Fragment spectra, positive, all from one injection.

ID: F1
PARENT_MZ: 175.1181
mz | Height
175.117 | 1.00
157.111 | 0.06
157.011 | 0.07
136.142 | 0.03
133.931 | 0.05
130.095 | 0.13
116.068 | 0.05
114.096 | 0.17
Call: Ion formula probably C6H15N4O2+. RT = 0.3 min

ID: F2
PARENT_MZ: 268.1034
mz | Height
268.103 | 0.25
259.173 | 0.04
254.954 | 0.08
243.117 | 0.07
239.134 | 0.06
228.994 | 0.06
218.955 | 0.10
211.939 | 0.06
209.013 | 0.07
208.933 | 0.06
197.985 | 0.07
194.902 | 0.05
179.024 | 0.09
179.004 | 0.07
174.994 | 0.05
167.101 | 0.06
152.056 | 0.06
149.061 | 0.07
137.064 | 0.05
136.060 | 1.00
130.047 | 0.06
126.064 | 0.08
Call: [M+H]+ of C10H13N5O4; a weak lead is Adenosine, Nc1ncnc2c1ncn2C1OC(CO)C(O)C1O or something close to it. A better scan would help confirm this. Confidence 0.61. RT = 0.5 min.
Chance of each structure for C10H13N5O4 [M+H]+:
  0.30 Adenosine, Nc1ncnc2c1ncn2C1OC(CO)C(O)C1O
  0.70 other
Peak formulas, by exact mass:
  268.103 = precursor
  152.056 = C5H6N5O+
  136.060 = C4H10NO4+

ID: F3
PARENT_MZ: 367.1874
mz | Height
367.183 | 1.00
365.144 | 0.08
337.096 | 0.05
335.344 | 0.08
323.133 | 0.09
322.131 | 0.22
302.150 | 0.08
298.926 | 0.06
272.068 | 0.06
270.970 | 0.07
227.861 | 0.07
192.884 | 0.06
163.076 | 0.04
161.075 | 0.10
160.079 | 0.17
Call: Ion formula C18H27N2O6+; adduct and structure open. A better scan would help confirm this. RT = 0.7 min

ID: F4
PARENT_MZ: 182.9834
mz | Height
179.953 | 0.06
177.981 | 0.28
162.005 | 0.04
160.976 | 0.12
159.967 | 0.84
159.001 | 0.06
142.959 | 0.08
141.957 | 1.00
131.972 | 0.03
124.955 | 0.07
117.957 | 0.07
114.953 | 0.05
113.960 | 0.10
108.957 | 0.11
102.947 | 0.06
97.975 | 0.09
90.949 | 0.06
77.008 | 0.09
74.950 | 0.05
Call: Likely inorganic or metal-containing ion. Confidence 0.80. RT = 0.9 min

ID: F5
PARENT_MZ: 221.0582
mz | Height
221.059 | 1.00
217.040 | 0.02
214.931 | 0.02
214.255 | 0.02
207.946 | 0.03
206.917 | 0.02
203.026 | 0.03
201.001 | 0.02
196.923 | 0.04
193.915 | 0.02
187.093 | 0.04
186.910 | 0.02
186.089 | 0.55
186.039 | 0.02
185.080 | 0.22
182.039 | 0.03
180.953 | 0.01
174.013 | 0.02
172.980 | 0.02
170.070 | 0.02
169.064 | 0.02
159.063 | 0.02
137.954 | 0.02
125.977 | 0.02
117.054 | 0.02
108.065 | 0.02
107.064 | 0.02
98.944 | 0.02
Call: Likely formula C10H9ClN4 ([M+H]+, ion C10H10ClN4+). A better scan would help confirm this. Confidence 0.92. RT = 1.3 min

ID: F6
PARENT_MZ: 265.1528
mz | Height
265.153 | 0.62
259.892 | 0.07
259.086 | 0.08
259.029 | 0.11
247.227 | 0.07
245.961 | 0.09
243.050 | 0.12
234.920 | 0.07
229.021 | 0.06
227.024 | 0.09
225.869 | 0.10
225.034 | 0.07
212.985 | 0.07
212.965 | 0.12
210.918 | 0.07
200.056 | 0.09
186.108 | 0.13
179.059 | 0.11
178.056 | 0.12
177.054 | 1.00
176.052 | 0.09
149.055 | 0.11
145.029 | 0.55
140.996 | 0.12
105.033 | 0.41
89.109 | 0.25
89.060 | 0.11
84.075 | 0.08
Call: Likely Feruloylputrescine, COc1cc(C=CC(=O)NCCCCN)ccc1O or a close isomer (C14H20N2O3, [M+H]+). Likely class: Cinnamic acids and derivatives. Confidence 0.74. RT = 1.4 min.
Chance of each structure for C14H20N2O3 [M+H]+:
  0.45 Feruloylputrescine, COc1cc(C=CC(=O)NCCCCN)ccc1O
  0.16 COc1ccc(C=CC(=O)NCCCCN)cc1O
  0.39 other
Peak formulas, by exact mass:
  265.153 = precursor
  177.054 = C10H9O3+
  145.029 = C9H5O2+
  105.033 = C7H5O+

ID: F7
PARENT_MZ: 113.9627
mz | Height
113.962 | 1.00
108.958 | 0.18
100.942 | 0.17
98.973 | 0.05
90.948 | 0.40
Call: Likely inorganic or metal-containing ion. A better scan would help confirm this. Confidence 0.67. RT = 1.4 min

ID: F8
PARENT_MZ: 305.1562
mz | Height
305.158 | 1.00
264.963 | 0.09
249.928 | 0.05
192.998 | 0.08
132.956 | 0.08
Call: Ion formula C12H26NaO7+; adduct and structure open. This ion alone may not settle the call. RT = 1.5 min

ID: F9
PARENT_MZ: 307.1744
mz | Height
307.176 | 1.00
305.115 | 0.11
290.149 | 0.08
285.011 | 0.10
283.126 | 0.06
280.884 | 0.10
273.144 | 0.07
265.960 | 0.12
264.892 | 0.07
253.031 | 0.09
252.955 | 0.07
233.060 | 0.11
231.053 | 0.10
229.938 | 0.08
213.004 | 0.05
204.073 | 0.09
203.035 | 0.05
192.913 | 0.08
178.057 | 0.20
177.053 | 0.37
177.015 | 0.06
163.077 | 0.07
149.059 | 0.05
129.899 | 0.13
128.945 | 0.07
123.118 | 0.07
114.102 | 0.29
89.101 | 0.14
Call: Ion formula probably C15H23N4O3+. A better scan would help confirm this. RT = 1.7 min

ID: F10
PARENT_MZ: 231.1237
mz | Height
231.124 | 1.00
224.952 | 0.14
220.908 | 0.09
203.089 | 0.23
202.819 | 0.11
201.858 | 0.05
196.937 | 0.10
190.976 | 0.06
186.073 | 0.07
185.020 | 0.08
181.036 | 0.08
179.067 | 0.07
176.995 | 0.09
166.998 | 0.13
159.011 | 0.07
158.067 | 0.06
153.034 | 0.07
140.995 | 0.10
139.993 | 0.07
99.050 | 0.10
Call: Ion formula probably C12H15N4O+. A better scan would help confirm this. RT = 1.8 min

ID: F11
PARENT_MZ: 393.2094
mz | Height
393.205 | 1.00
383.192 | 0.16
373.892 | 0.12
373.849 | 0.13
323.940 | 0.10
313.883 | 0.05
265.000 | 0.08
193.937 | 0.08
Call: Ion formula C16H34NaO9+; adduct and structure open. This ion alone may not settle the call. RT = 1.8 min

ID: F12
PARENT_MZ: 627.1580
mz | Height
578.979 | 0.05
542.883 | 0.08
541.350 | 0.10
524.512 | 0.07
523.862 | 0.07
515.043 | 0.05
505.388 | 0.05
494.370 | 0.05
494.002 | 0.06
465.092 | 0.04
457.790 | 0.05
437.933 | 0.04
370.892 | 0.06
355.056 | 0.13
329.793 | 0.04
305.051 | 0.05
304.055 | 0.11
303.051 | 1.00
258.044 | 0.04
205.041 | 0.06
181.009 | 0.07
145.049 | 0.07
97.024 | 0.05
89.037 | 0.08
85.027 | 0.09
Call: Likely formula C27H30O17 ([M+H]+, ion C27H31O17+). Likely class: Flavonoids. Confidence 0.76. RT = 2.0 min.
Chance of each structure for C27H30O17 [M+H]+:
  0.07 q-Gal-glu, O=c1c(OC2OC(CO)C(O)C(O)C2O)c(-c2ccc(O)c(O)c2)oc2cc(OC3OC(CO)C(O)C(O)C3O)cc(O)c12
  0.06 O=c1c(OC2OC(C(O)CO)C(O)C2OC2OC(CO)C(O)C(O)C2O)c(-c2ccc(O)c(O)c2)oc2cc(O)cc(O)c12
  0.87 other
Peak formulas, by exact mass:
  305.051 = C11H13O10+
  303.051 = C15H11O7+
  145.049 = C6H9O4+
  85.027 = C4H5O2+

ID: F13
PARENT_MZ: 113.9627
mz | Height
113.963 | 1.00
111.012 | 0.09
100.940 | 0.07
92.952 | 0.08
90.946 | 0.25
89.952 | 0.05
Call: Reads as iron adduct ion (FeC2H4NO+). A better scan would help confirm this. Confidence 0.91. RT = 2.0 min

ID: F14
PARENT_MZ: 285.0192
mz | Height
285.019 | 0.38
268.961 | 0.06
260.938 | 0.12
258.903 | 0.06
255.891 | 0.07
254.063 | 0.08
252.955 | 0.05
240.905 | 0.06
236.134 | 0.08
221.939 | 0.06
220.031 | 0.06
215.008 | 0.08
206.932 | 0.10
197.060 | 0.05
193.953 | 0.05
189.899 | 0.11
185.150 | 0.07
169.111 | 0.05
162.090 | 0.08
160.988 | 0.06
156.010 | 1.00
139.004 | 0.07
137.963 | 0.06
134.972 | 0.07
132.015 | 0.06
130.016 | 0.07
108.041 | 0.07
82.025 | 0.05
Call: [M+H]+ of C10H9ClN4O2S; best candidate, uncertain: Sulfaclozine, Nc1ccc(S(=O)(=O)Nc2cncc(Cl)n2)cc1. Likely class: Benzene and substituted derivatives. Confidence 0.56. RT = 2.3 min.
Chance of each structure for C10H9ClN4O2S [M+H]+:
  0.56 Sulfaclozine, Nc1ccc(S(=O)(=O)Nc2cncc(Cl)n2)cc1
  0.29 Sulfachloropyridazine, Nc1ccc(S(=O)(=O)Nc2ccc(Cl)nn2)cc1
  0.15 other
Peak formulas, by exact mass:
  285.019 = precursor
  197.060 = C8H10ClN4+
  139.004 = C6H4ClN2+
  130.016 = C4H5ClN3+

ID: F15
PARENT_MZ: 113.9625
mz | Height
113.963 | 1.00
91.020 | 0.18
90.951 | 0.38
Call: Likely inorganic or metal-containing ion. A better scan would help confirm this. Confidence 0.77. RT = 2.4 min

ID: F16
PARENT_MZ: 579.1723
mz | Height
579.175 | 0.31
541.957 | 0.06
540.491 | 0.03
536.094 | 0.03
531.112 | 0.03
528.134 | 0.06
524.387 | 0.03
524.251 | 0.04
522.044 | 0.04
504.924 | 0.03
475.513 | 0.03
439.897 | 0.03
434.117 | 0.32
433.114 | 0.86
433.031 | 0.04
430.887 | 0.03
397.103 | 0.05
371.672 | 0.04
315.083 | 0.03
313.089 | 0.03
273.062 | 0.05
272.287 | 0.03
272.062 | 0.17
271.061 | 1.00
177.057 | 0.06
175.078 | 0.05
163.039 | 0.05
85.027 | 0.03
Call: [M+H]+ of C27H30O14; a weak lead is Isorhoifolin, CC1OC(OCC2OC(Oc3cc(O)c4c(=O)cc(-c5ccc(O)cc5)oc4c3)C(O)C(O)C2O)C(O)C(O)C1O or something close to it. Confidence 0.66. RT = 2.7 min.
Chance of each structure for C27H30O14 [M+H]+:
  0.66 Isorhoifolin, CC1OC(OCC2OC(Oc3cc(O)c4c(=O)cc(-c5ccc(O)cc5)oc4c3)C(O)C(O)C2O)C(O)C(O)C1O
  0.34 other
Peak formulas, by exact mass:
  579.175 = precursor
  433.114 = C21H21O10+
  397.103 = C25H17O5+
  271.061 = C15H11O5+
  163.039 = C9H7O3+

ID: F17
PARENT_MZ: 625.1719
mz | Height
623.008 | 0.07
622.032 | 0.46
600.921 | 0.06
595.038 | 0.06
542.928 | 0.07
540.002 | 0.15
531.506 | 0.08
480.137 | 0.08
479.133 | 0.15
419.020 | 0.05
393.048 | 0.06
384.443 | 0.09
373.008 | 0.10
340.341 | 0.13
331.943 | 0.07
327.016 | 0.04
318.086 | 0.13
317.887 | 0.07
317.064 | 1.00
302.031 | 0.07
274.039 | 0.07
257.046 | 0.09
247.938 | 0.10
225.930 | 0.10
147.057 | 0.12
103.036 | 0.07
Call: Ion formula C28H33O16+; adduct and structure open. A better scan would help confirm this. Confidence 0.97. RT = 2.7 min.
Peak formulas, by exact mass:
  479.133 = C26H23O9+
  419.020 = C18H11O12+
  393.048 = C10H17O16+
  327.016 = C9H11O13+
  317.064 = C16H13O7+

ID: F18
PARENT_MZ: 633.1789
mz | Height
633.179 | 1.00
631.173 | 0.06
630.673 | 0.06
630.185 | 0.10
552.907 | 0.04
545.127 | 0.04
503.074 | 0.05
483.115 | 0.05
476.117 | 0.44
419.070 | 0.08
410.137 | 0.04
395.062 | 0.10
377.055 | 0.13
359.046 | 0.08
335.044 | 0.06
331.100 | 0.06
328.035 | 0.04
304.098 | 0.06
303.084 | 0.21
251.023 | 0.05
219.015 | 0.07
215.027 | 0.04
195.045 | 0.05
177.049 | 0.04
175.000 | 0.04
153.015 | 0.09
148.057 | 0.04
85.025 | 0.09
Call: Ion formula probably C28H34NaO15+. Confidence 0.84. RT = 2.8 min.
Chance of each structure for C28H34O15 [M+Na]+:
  0.15 Hesperidin, COc1ccc(C2CC(=O)c3c(O)cc(OC4OC(COC5OC(C)C(O)C(O)C5O)C(O)C(O)C4O)cc3O2)cc1O
  0.04 COc1ccc(C2CC(=O)c3c(O)cc(OC4OCC(O)(COC5OC(C)C(O)C(O)C5O)C(O)C4O)cc3O2)cc1O
  0.04 Neohesperidin, COc1ccc(C2CC(=O)c3c(O)cc(OC4OC(CO)C(O)C(O)C4OC4OC(C)C(O)C(O)C4O)cc3O2)cc1O
  0.03 COc1cc(C2=C(OC3OC(COC4OC(C)C(O)C(O)C4O)C(O)C(O)C3O)C=C3C(O)=CC(O)=CC3O2)ccc1O
  0.03 COc1ccc(C2CC(=O)c3c(O)cc(OC4OC(CO)C(OC5OC(C)C(O)C(O)C5O)C(O)C4O)cc3O2)cc1O
  0.71 other
Peak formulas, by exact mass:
  483.115 = C21H23O13+
  395.062 = C17H15O11+
  359.046 = C10H15O14+
  251.023 = C4H11O12+
  195.045 = C13H7O2+
  175.000 = C7H4NaO4+
  153.015 = C5H6NaO4+
  85.025 = C2H6NaO2+

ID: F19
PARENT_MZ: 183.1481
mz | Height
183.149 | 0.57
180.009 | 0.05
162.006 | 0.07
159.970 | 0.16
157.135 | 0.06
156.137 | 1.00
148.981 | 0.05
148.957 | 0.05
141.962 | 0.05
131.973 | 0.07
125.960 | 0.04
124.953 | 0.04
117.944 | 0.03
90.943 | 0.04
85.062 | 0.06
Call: Likely formula C10H18N2O ([M+H]+, ion C10H19N2O+). A better scan would help confirm this. Confidence 0.91. RT = 2.9 min.
Peak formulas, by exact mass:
  183.149 = precursor
  156.137 = C9H18NO+

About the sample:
Organism or sample type: Citrus sinensis
Acquired on: maXis 4G
Preparation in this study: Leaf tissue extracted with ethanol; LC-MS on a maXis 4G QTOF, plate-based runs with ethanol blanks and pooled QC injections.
Material: leaf
Strain: Valencia orange
Extract: ethanol
Study: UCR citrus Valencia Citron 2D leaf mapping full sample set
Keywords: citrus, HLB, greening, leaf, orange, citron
